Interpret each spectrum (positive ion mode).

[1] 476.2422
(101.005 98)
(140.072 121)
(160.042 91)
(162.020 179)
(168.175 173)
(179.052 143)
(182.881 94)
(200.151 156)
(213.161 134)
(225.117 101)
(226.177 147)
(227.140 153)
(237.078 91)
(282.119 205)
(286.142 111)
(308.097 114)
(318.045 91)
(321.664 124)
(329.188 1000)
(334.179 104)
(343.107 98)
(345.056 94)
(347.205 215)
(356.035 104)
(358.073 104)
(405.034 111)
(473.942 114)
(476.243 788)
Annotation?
By mass alone: 168.175 C11H22N+. Formula: undetermined. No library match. Retention 2.8 min.

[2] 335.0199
(98.061 33)
(110.072 27)
(120.081 44)
(134.975 30)
(137.019 25)
(140.999 24)
(167.911 32)
(179.011 30)
(186.927 31)
(198.066 37)
(199.080 100)
(211.143 25)
(220.018 35)
(226.044 36)
(236.001 24)
(237.062 23)
(239.083 26)
(250.102 24)
(255.064 1000) C15H11O4+ (loss of SO3)
(256.063 71)
(257.069 24)
(276.126 26)
(295.161 26)
(301.172 25)
(333.056 24)
(333.104 25)
(333.199 23)
(335.021 380) precursor
What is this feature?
Tentative composition C15H11O7S+. This scan alone may not settle the call. Confidence 0.77. Retention 2.3 min.
Chance of each structure for C15H10O7S [M+H]+: 0.15 Daidzein 4'-sulfate, O=c1c(-c2ccc(OS(=O)(=O)O)cc2)coc2cc(O)ccc12 | 0.04 [3-(4-hydroxyphenyl)-4-oxochromen-7-yl] hydrogen sulfate, O=c1c(-c2ccc(O)cc2)coc2cc(OS(=O)(=O)O)ccc12 | 0.04 (5-hydroxy-4-oxo-2-phenylchromen-7-yl) hydrogen sulfate, O=c1cc(-c2ccccc2)oc2cc(OS(=O)(=O)O)cc(O)c12 | 0.77 not listed

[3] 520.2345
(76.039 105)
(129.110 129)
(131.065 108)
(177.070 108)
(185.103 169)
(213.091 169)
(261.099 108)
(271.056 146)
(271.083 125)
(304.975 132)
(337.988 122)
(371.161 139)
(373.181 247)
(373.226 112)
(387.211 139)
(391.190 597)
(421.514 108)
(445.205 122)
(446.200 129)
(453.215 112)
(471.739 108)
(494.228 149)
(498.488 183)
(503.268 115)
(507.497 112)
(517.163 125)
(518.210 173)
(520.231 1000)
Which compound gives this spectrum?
Losses from the precursor: C5H7NO3 to 391.190. By mass alone: 76.039 C2H6NO2+. Formula: undetermined. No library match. Retention 2.4 min.

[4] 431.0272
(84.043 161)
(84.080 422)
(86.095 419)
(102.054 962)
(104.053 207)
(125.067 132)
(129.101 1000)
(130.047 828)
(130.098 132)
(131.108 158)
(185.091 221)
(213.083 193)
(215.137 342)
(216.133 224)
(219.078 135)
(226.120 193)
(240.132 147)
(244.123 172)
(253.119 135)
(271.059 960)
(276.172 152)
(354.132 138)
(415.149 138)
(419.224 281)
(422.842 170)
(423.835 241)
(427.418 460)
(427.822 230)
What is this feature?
By mass alone: 86.095 C5H12N+, 84.080 C5H10N+. Possible markers: 86.095 (leucine or isoleucine immonium), 84.080 (lysine or pipecolate immonium). Formula: undetermined. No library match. Retention 2.2 min.

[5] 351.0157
(85.029 53)
(86.095 55)
(129.051 70)
(150.056 53)
(197.036 75)
(215.067 68)
(217.099 81)
(229.143 55)
(230.028 57)
(243.066 108)
(248.892 59)
(253.055 121)
(255.014 57)
(262.027 68)
(265.127 62)
(271.058 1000) C15H11O5+ (loss of SO3)
(272.063 272)
(277.213 53)
(282.065 53)
(308.980 83)
(310.054 86)
(312.056 64)
(313.105 62)
(317.203 81)
(327.707 66)
(335.141 59)
(337.783 73)
(351.015 552) precursor
What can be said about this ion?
Tentative composition C15H11O8S+. Confidence 0.57. Retention 2.5 min.

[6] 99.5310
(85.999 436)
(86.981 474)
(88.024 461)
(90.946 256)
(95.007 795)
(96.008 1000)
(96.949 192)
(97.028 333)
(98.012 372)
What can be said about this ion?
Formula: undetermined. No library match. Retention 2.4 min.

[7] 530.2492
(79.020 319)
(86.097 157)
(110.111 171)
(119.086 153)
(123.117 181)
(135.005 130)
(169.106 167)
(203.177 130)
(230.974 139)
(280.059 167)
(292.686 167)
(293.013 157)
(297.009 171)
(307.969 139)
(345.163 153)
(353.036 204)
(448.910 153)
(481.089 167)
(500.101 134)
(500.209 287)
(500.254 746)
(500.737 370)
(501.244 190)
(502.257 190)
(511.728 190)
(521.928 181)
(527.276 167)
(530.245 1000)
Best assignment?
By mass alone: 123.117 C9H15+, 119.086 C9H11+, 86.097 C5H12N+. Possible markers: 86.097 (leucine or isoleucine immonium). Formula: undetermined. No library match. Retention 3.1 min.

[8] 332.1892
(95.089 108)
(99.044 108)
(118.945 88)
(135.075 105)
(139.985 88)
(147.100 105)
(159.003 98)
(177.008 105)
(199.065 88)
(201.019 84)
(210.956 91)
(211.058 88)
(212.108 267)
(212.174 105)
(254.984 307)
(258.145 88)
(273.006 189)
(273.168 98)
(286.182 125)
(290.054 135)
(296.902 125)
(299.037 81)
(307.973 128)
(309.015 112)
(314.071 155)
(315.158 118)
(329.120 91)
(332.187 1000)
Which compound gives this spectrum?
Losses from the precursor: CH2O2 to 286.182. By mass alone: 99.044 C5H7O2+. Formula: undetermined. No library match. Retention 2.9 min.

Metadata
Source: Mus musculus
Instrument: maXis
Study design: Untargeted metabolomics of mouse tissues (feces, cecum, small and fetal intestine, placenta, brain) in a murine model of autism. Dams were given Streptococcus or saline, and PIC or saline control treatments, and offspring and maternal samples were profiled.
Study: CalTech murine model autism study
Accession: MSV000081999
